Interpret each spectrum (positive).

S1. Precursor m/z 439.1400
picco 104.108: 1, picco 140.066: 1, picco 177.018: 1, picco 181.073: 1, picco 203.073: 1, picco 217.074: 1, picco 233.061: 2 = C7H14NaO7+, picco 235.031: 1, picco 245.006: 1, picco 258.961: 1, picco 260.977: 1, picco 277.090: 21, picco 277.232: 1, picco 277.271: 1, picco 278.089: 2, picco 279.094: 1, picco 296.055: 1, picco 318.004: 1, picco 347.099: 1, picco 381.046: 1, picco 395.123: 1, picco 439.140: 100 = C15H28NaO13+ (precursor)
Assignment: Likely formula C15H28O13 ([M+Na]+, ion C15H28NaO13+). This scan alone may not settle the call. Confidence 0.79. Eluted at 90 s.

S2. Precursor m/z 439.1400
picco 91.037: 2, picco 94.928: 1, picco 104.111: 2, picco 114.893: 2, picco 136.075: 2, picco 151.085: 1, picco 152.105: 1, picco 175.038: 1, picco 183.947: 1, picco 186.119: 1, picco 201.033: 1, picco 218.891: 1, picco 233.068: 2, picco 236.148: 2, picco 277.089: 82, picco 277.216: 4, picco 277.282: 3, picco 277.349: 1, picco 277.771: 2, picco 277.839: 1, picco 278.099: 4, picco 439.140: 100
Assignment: Likely formula C15H28O13 ([M+Na]+, ion C15H28NaO13+). This scan alone may not settle the call. Confidence 0.77. Eluted at 90 s.

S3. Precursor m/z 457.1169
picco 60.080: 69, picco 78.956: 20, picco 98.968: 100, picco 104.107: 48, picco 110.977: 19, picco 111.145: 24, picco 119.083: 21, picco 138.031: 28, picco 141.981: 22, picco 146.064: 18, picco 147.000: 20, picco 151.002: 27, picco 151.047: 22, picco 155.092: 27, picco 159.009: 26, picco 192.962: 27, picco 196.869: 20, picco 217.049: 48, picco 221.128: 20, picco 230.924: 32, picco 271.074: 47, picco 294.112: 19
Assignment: Low-mass fragments fit 104.107 C5H14NO+, 60.080 C3H10N+. Possible markers: 104.107 (choline). Eluted at 91 s.

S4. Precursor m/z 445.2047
picco 69.034: 56 = C4H5O+, picco 81.034: 16 = C5H5O+, picco 81.068: 14 = C6H9+, picco 85.029: 100 = C4H5O2+, picco 97.027: 28, picco 97.062: 20, picco 99.044: 30 = C5H7O2+, picco 105.072: 15, picco 119.083: 18, picco 121.059: 18, picco 145.048: 17 = C6H9O4+, picco 145.100: 40 = C11H13+, picco 149.096: 56 = C10H13O+, picco 173.134: 19, picco 183.117: 52 = C14H15+, picco 187.105: 18, picco 193.099: 16 = C15H13+, picco 201.124: 37, picco 217.116: 17, picco 229.118: 33, picco 247.132: 25 = C15H19O3+ (loss of C6H14O7), picco 265.134: 15
Assignment: Best ion formula, uncertain: C21H33O10+. Confidence 0.81. Eluted at 124 s.

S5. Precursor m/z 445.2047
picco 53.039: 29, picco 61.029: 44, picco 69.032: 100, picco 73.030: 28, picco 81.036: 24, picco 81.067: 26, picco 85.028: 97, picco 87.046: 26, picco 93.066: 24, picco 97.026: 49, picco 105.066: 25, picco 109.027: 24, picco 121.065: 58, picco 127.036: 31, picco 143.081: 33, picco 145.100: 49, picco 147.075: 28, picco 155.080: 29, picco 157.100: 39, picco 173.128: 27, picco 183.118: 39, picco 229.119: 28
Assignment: Best ion formula, uncertain: C21H33O10+. Eluted at 124 s.

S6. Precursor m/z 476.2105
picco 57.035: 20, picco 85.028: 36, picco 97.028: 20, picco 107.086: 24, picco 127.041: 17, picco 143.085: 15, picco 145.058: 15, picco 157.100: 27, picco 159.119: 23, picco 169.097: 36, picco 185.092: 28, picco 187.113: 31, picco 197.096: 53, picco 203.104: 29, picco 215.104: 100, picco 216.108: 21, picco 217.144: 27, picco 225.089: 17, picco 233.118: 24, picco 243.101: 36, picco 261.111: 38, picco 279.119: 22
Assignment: Best ion formula, uncertain: C21H34NO11+. Eluted at 126 s.

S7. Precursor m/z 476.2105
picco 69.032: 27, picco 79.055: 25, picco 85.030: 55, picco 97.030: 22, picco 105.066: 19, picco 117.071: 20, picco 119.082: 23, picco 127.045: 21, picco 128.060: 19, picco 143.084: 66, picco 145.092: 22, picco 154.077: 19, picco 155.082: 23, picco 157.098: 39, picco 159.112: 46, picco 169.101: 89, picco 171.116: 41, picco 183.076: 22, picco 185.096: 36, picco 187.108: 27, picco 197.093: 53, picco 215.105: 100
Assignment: Likely formula C21H30O11 ([M+NH4]+, ion C21H34NO11+). Eluted at 126 s.

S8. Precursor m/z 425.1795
picco 53.039: 15 = C4H5+, picco 55.055: 18 = C4H7+, picco 69.034: 16 = C4H5O+, picco 83.048: 17 = C5H7O+, picco 85.029: 39 = C4H5O2+, picco 91.053: 21 = C7H7+, picco 99.044: 40 = C5H7O2+, picco 103.042: 19, picco 105.071: 20, picco 109.028: 21 = C6H5O2+, picco 135.079: 100 = C9H11O+, picco 145.098: 18, picco 151.073: 13, picco 156.092: 15 = C12H12+•, picco 159.080: 19 = C11H11O+, picco 159.112: 19, picco 171.114: 13, picco 172.086: 29, picco 173.095: 47 = C12H13O+, picco 187.109: 26, picco 199.111: 14 = C14H15O+, picco 215.105: 15 = C14H15O2+
Assignment: Tentatively CC(C=CC1(O)C(C)=CC(=O)CC1(C)COC(=O)CC(C)(O)CC(=O)O)=CC(=O)O or a related isomer (C21H28O9, [M+H]+). Class: Prenol lipids. Confidence 0.51. Eluted at 162 s.
Possible structures for C21H28O9 [M+H]+ (probability): CC(C=CC1(O)C(C)=CC(=O)CC1(C)COC(=O)CC(C)(O)CC(=O)O)=CC(=O)O: 0.25; not listed: 0.75

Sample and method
Sample origin: Sarcandra hainanensis
Mass spectrometer: 6520B Q-TOF LC/MS
Material: plant extract
Study: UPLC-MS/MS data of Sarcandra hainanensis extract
